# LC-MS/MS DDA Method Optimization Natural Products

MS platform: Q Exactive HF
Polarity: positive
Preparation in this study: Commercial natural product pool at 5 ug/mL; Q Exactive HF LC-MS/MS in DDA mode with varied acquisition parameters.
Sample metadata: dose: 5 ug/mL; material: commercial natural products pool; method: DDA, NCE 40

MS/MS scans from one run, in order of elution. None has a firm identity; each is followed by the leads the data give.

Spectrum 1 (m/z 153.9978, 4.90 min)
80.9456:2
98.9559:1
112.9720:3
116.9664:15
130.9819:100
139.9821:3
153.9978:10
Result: Likely inorganic or metal-containing ion.

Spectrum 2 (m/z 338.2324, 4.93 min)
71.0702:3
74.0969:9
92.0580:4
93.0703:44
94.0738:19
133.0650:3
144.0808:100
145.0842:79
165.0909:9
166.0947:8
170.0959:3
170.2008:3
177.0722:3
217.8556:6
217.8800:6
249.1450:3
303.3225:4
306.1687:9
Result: Fragments with one fitting formula: 93.0703 C7H9+, 74.0969 C4H12N+.

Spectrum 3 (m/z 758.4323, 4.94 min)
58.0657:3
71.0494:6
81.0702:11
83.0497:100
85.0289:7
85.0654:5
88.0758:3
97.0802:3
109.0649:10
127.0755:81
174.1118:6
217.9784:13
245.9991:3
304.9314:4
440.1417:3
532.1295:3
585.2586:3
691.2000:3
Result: Peaks explained: 217.9784 C2H4NO11+, 127.0755 C7H11O2+, 109.0649 C7H9O+, 85.0289 C4H5O2+, 83.0497 C5H7O+, 81.0702 C6H9+. Tentatively CCC(=O)OC1C=CC=CCC(C)OC(=O)CC(O)C(OC)C(OC2OC(C)C(OC3CC(C)(O)C(O)C(C)O3)C(N(C)C)C2O)C(CC=O)CC1C or a related isomer (C38H63NO14, [M+H]+).
Candidates for C38H63NO14 [M+H]+, with the chance of each: 16% Leucomycin A7, CCC(=O)OC1C(C)OC(OC2C(C)OC(OC3C(CC=O)CC(C)C(O)C=CC=CCC(C)OC(=O)CC(O)C3OC)C(O)C2N(C)C)CC1(C)O; 3% CCC(=O)OC1C=CC=CCC(C)OC(=O)CC(O)C(OC)C(OC2OC(C)C(OC3CC(C)(O)C(O)C(C)O3)C(N(C)C)C2O)C(CC=O)CC1C; 81% something else
